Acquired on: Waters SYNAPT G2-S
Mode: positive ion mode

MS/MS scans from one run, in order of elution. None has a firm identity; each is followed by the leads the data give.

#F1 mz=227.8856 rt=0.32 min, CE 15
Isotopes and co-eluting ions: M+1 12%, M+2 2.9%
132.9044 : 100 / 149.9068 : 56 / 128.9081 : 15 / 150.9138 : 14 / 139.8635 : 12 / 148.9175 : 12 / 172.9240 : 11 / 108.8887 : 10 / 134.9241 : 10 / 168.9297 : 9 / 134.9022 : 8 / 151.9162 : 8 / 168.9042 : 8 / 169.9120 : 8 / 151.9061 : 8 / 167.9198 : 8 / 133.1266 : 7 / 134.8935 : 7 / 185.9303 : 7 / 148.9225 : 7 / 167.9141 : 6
Reads as inorganic or metal-containing ion. This scan alone may not settle the call. Confidence 0.78.

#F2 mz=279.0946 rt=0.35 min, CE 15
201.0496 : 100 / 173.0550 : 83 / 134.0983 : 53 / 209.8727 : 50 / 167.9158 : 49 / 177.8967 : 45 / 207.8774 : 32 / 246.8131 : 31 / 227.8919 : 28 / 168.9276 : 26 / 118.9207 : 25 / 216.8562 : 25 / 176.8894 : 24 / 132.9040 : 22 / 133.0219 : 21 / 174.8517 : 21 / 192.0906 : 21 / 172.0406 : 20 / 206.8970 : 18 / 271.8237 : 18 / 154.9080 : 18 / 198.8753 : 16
Best ion formula, uncertain: C18H16OP+. Some main peaks are unassigned, so the spectrum may be mixed. The spectrum may be mixed.

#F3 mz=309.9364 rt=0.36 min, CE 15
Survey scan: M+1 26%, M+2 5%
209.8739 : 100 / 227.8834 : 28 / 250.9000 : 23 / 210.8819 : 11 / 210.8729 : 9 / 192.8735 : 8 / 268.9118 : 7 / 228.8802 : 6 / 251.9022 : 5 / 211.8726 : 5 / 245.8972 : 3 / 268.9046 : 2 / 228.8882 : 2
Reads as inorganic or metal-containing ion. Confidence 0.80.

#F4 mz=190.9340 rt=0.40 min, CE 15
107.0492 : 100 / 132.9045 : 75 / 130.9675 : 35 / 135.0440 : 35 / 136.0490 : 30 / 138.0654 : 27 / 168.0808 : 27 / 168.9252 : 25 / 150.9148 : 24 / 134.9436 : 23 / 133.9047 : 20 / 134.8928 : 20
Reads as inorganic or metal-containing ion. This scan alone may not settle the call. Confidence 0.78.

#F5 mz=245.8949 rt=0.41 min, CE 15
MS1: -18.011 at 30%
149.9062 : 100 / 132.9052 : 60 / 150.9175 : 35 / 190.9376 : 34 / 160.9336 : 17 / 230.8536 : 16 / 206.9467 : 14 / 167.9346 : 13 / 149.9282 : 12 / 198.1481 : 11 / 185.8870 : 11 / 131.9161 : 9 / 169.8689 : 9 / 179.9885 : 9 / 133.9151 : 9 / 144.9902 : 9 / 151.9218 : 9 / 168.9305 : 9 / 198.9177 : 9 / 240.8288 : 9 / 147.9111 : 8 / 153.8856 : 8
Reads as inorganic or metal-containing ion. This scan alone may not settle the call. Confidence 0.78.

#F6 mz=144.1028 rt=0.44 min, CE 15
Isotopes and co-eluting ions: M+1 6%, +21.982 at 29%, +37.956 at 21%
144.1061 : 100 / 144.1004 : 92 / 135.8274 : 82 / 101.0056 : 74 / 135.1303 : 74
Best ion formula, uncertain: C7H14NO2+. This scan alone may not settle the call.

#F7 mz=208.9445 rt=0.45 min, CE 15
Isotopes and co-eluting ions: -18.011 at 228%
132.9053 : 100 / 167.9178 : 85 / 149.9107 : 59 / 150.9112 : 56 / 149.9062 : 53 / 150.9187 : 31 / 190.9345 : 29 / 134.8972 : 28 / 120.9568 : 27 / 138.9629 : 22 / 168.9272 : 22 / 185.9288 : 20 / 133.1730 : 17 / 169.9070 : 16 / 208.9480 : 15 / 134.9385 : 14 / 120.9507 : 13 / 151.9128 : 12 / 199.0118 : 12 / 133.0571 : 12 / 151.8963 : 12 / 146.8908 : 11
Reads as inorganic or metal-containing ion. Confidence 0.80.

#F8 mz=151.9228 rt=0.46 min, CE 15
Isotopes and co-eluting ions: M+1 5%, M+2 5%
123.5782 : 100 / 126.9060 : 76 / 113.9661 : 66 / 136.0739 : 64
Reads as inorganic or metal-containing ion. This scan alone may not settle the call. Confidence 0.78.

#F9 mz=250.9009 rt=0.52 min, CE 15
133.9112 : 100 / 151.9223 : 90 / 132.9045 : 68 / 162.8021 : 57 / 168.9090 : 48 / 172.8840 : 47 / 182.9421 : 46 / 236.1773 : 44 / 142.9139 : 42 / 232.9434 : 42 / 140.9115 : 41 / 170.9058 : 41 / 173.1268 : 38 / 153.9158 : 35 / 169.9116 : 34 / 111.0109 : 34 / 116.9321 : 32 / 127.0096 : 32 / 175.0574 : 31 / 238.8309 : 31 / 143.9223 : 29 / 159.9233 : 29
Reads as inorganic or metal-containing ion. This scan alone may not settle the call. Confidence 0.78.

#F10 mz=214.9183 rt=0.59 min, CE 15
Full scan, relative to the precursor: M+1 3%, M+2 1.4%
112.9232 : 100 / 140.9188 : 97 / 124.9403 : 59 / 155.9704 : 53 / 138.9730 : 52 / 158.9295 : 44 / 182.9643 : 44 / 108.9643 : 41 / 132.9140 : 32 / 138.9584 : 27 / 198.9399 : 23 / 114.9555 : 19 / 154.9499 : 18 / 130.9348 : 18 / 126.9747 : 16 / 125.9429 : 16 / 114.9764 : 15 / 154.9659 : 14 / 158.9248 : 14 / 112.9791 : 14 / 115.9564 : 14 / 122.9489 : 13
Reads as inorganic or metal-containing ion. Confidence 0.80.

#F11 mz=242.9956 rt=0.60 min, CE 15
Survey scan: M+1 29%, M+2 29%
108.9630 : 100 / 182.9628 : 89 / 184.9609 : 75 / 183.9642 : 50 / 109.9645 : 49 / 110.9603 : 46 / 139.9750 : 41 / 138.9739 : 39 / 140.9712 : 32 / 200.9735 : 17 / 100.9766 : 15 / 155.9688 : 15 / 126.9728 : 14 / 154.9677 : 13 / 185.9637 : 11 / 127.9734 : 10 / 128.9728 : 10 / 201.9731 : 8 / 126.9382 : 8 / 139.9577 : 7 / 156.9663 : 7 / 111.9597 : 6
Reads as inorganic or metal-containing ion. Confidence 0.80.

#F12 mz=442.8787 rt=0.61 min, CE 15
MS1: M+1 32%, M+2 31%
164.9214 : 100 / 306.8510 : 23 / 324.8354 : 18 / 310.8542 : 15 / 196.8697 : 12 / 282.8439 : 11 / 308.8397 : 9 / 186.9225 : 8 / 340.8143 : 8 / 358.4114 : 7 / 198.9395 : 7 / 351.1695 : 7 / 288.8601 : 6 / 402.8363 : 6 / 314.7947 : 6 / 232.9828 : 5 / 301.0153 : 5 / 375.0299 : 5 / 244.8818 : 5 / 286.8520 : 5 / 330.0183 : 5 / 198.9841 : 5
Reads as inorganic or metal-containing ion. This scan alone may not settle the call. Confidence 0.78.

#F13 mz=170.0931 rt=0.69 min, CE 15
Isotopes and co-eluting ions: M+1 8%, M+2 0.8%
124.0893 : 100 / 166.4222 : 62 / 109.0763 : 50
Composition C7H12N3O2+; not identified further. This scan alone may not settle the call.

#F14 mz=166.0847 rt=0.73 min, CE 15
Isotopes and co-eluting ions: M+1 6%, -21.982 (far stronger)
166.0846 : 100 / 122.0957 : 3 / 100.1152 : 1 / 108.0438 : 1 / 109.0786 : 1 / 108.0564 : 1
Best ion formula, uncertain: C7H13NNaO2+. This scan alone may not settle the call.

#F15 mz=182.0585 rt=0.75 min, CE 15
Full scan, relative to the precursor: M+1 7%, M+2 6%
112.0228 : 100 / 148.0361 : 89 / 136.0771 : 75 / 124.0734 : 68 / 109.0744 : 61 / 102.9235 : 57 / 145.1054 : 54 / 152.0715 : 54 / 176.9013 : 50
Best ion formula, uncertain: C7H13KNO2+. Another ion of the same compound would help confirm this. Some main peaks are unassigned, so the spectrum may be mixed.
